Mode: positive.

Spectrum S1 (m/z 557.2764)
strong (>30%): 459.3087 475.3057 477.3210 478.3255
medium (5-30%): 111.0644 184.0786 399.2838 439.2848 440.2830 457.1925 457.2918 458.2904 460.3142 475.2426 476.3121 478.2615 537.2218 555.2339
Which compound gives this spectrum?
Likely formula C26H46O9S ([M+Na]+, ion C26H46NaO9S+). This scan alone may not settle the call. Confidence 0.74. Eluted at 4.1 min.
Peak formulas, by exact mass: 477.3210 = C26H46NaO6+ (SO3 lost) | 475.3057 = C26H44NaO6+ (H2O3S lost) | 459.3087 = C26H44NaO5+ (H2O4S lost) | 399.2838 = C24H40NaO3+

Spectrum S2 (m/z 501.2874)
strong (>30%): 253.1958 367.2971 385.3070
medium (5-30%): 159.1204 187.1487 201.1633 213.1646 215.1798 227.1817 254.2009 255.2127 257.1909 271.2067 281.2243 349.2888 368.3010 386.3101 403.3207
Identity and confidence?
Composition C26H45O7S+; not identified further. Some main peaks are unassigned, so the spectrum may be mixed. Eluted at 4.4 min.

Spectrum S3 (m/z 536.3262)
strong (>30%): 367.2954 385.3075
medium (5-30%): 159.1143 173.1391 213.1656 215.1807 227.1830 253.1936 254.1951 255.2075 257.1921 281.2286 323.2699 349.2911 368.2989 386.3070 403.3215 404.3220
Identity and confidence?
Composition C26H50NO8S+; not identified further. Eluted at 4.5 min.

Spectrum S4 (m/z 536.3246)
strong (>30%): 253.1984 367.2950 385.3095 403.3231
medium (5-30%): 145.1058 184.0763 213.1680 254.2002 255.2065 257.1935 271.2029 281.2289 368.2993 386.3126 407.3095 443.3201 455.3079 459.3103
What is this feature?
Tentatively CC(CCC(CCO)OS(=O)(=O)O)C1CCC2C3C(O)CC4CC(O)CCC4(C)C3CC(O)C12C or a related isomer (C26H46O8S, [M+NH4]+). Likely class: Steroids and steroid derivatives. Confidence 0.58. Eluted at 4.7 min.
Peak formulas, by exact mass: 459.3103 = C25H47O5S+ (CH3NO3 lost) | 443.3201 = C25H47O4S+ (CH3NO4 lost) | 403.3231 = C23H47O3S+ | 385.3095 = C23H45O2S+ | 281.2289 = C18H33S+ | 271.2029 = C19H27O+ | 257.1935 = C15H29OS+ | 253.1984 = C16H29S+ | 213.1680 = C13H25S+ | 184.0763 = C12H10NO+ | 145.1058 = C8H17S+
Chance of each structure for C26H46O8S [M+NH4]+: CC(CCC(CCO)OS(=O)(=O)O)C1CCC2C3C(O)CC4CC(O)CCC4(C)C3CC(O)C12C, p=37% | something else, p=63%

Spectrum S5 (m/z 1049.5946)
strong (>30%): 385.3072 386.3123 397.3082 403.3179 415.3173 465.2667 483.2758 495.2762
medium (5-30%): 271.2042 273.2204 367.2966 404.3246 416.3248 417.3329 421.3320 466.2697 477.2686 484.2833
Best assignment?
Best ion formula, uncertain: C52H93N2O15S2+. This ion alone may not settle the call. Confidence 0.75. Eluted at 4.7 min.
Peak formulas, by exact mass: 273.2204 = C19H29O+ | 271.2042 = C19H27O+

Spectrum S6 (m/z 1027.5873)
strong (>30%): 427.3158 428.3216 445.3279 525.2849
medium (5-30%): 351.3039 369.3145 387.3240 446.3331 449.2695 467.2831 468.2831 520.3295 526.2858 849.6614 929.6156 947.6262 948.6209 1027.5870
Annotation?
Best ion formula, uncertain: C52H92NaO14S2+. Confidence 0.68. Eluted at 5.0 min.
Peak formulas, by exact mass: 1027.5870 = precursor | 947.6262 = C52H92NaO11S+ (SO3 lost) | 929.6156 = C52H90NaO10S+ (H2O4S lost)

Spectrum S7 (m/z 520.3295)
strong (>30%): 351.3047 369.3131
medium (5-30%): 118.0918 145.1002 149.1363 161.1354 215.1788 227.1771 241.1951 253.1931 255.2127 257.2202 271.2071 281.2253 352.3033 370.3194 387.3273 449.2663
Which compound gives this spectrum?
Best ion formula, uncertain: C26H50NO7S+. Confidence 0.58. Eluted at 5.0 min.
Peak formulas, by exact mass: 387.3273 = C23H47O2S+ | 352.3033 = C22H42NS+ | 351.3047 = C23H43S+ | 281.2253 = C21H29+ | 253.1931 = C19H25+ | 241.1951 = C18H25+ | 227.1771 = C17H23+ | 215.1788 = C16H23+ | 161.1354 = C9H21S+ | 145.1002 = C11H13+

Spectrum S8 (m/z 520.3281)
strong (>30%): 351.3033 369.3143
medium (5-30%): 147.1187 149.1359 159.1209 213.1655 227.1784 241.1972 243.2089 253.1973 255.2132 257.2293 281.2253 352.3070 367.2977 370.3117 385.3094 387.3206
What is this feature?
Best ion formula, uncertain: C26H50NO7S+. Eluted at 5.0 min.

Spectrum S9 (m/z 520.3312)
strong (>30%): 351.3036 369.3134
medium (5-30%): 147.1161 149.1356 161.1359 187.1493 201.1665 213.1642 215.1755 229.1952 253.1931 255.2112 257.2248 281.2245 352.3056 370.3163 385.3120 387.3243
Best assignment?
Likely formula C26H46O7S ([M+NH4]+, ion C26H50NO7S+). Eluted at 5.0 min.

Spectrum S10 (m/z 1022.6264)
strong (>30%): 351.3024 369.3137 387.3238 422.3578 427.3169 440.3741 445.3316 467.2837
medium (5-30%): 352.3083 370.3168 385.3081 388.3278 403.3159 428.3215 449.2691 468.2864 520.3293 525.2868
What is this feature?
Likely formula C26H46O7S ([2M+NH4]+, ion C52H96NO14S2+). This ion alone may not settle the call. Confidence 0.82. Eluted at 5.1 min.
Peak formulas, by exact mass: 440.3741 = C26H50NO4+ | 427.3169 = C28H43O3+ | 387.3238 = C26H43O2+ | 385.3081 = C26H41O2+ | 369.3137 = C26H41O+ | 351.3024 = C26H39+

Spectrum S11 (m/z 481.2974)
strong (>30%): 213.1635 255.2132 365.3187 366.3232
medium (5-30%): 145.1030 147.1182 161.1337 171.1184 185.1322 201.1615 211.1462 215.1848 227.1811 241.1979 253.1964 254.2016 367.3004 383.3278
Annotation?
Composition C27H45O5S+; not identified further. Likely class: Steroids and steroid derivatives. Confidence 0.97. Eluted at 5.2 min.
Peak formulas, by exact mass: 383.3278 = C27H43O+ (H2O4S lost) | 255.2132 = C16H31S+ | 241.1979 = C15H29S+ | 213.1635 = C16H21+ | 211.1462 = C16H19+ | 201.1615 = C15H21+ | 185.1322 = C14H17+ | 171.1184 = C10H19S+ | 161.1337 = C12H17+ | 145.1030 = C8H17S+
Chance of each structure for C27H48O7S [M+H-2H2O]+: CC(C)CC(CC(C)C1CCC2C3C(O)CC4CC(O)CCC4(C)C3CC(O)C12C)OS(=O)(=O)O (in silico), p=7% | CC(C)C(CCC(C)C1CCC2C3C(O)CC4CC(O)CCC4(C)C3CC(O)C12C)OS(=O)(=O)O (in silico), p=3% | something else, p=90%

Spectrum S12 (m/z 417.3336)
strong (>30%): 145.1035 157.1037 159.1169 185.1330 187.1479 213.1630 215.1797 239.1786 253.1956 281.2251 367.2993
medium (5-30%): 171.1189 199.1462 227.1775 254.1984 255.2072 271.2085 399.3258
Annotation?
Composition C27H45O3+; not identified further. This scan alone may not settle the call. Some main peaks are unassigned, so the spectrum may be mixed. Eluted at 5.2 min.

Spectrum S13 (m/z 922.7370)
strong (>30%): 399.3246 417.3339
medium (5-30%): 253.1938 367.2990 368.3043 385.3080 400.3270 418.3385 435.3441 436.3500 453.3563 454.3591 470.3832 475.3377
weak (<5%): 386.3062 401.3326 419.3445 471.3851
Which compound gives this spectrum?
[2M+NH4]+ of C27H48O5; probably 5beta-cholestane-3alpha,7alpha,12alpha,24,26-pentol, CC(CO)C(O)CCC(C)C1CCC2C3C(O)CC4CC(O)CCC4(C)C3CC(O)C12C or a near isomer. Likely class: Steroids and steroid derivatives. This ion alone may not settle the call. Confidence 0.87. Eluted at 5.2 min.
Peak formulas, by exact mass: 470.3832 = C27H52NO5+ | 453.3563 = C27H49O5+ | 435.3441 = C27H47O4+ | 417.3339 = C27H45O3+ | 399.3246 = C27H43O2+ | 386.3062 = C25H40NO2+ | 385.3080 = C26H41O2+ | 367.2990 = C26H39O+ | 253.1938 = C19H25+

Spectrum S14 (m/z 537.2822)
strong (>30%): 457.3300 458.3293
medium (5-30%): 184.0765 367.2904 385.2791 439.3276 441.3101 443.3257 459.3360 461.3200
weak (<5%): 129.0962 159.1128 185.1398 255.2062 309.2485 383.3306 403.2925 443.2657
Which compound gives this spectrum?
Best ion formula, uncertain: C27H46NaO7S+. Likely class: Steroids and steroid derivatives. Confidence 0.75. Eluted at 5.4 min.
Peak formulas, by exact mass: 461.3200 = C26H46NaO5+ (CO2S lost) | 457.3300 = C27H46NaO4+ (SO3 lost) | 385.2791 = C22H41O3S+

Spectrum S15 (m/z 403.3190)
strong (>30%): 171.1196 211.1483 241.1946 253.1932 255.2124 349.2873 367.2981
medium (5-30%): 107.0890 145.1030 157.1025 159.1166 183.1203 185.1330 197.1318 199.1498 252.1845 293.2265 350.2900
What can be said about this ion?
Best ion formula, uncertain: C26H43O3+. This ion alone may not settle the call. Some main peaks are unassigned, so the spectrum may be mixed. Eluted at 5.5 min.

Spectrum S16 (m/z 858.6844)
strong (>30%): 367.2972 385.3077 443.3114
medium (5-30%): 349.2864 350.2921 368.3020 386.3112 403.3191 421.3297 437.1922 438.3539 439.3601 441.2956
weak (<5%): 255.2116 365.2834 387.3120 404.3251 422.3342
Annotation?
Likely formula C26H44O4 ([2M+NH4]+, ion C52H92NO8+). Likely class: Steroids and steroid derivatives. This ion alone may not settle the call. Confidence 0.76. Eluted at 5.5 min.
Peak formulas, by exact mass: 443.3114 = C28H43O4+ | 441.2956 = C28H41O4+ | 438.3539 = C26H48NO4+ | 421.3297 = C26H45O4+ | 403.3191 = C26H43O3+ | 385.3077 = C26H41O2+ | 367.2972 = C26H39O+ | 349.2864 = C26H37+ | 255.2116 = C19H27+

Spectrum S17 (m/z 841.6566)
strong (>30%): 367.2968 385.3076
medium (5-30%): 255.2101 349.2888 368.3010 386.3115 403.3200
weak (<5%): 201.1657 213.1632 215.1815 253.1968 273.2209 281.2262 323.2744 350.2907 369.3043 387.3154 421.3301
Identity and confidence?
Best ion formula, uncertain: C52H89O8+. Likely class: Steroids and steroid derivatives. Confidence 0.75. Eluted at 5.5 min.
Peak formulas, by exact mass: 403.3200 = C26H43O3+ | 385.3076 = C26H41O2+ | 367.2968 = C26H39O+ | 349.2888 = C26H37+ | 281.2262 = C21H29+ | 255.2101 = C19H27+ | 253.1968 = C19H25+
Chance of each structure for C26H44O4 [2M+H]+: CCC(=O)CCC(C)C1CCC2C3C(O)CC4CC(O)CCC4(C)C3CC(O)C12C, p=30% | something else, p=70%

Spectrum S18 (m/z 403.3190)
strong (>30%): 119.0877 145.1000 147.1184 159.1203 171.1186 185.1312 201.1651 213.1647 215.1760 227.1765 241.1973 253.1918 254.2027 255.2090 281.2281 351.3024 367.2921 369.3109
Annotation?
Composition C26H43O3+; not identified further. This scan alone may not settle the call. Eluted at 5.6 min.

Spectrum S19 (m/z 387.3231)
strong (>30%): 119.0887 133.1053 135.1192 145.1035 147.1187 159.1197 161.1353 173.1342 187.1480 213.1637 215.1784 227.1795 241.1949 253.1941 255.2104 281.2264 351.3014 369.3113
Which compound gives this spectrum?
Composition C26H43O2+; not identified further. This scan alone may not settle the call. Some main peaks are unassigned, so the spectrum may be mixed. Eluted at 5.6 min.

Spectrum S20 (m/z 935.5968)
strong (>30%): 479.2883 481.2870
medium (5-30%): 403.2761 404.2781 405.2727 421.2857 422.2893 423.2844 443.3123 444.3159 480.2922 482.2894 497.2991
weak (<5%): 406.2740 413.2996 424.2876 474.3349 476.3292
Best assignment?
Best ion formula, uncertain: C52H84N2NaO11+. This ion alone may not settle the call. Confidence 0.71. Eluted at 5.6 min.

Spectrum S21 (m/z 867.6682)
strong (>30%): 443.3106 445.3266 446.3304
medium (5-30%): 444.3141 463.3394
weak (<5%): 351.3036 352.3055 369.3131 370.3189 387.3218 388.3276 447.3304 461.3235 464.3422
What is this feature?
Likely formula C26H46O4 ([2M+Na]+, ion C52H92NaO8+). Likely class: Steroids and steroid derivatives. This ion alone may not settle the call. Confidence 0.85. Eluted at 5.7 min.

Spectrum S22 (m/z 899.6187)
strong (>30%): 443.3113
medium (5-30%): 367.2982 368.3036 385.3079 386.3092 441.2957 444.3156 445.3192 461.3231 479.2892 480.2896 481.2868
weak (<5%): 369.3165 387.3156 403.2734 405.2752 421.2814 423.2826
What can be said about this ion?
Best ion formula, uncertain: C52H85N2O10+. What was isolated is the M+2 isotope of that ion. Confidence 0.52. Eluted at 5.8 min.

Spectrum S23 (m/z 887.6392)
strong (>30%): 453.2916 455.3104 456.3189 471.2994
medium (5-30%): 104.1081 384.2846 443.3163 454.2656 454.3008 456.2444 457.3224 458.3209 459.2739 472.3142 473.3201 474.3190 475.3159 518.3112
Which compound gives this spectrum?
Best ion formula, uncertain: C54H88NaO8+. This scan alone may not settle the call. Confidence 0.85. Eluted at 5.9 min.

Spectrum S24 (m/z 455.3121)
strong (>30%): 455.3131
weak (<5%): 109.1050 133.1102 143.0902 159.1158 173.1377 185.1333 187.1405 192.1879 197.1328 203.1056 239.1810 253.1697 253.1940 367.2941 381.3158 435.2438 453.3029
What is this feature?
Best ion formula, uncertain: C29H43O4+. This scan alone may not settle the call. Eluted at 6.0 min.

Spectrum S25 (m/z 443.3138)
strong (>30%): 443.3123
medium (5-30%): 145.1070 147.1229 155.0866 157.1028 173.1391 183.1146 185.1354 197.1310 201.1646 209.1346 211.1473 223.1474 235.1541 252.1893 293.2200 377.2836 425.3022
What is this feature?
Best ion formula, uncertain: C28H43O4+. Eluted at 6.1 min.

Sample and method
Source given for the study: animalia
Mass spectrometer: maXis
Preparation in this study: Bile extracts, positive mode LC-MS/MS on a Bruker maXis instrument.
Material: bile
Method: positive mode LC-MS/MS, maXis
Dataset: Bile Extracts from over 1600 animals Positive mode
Keywords: Bile Acids, Animals, Bile Salts
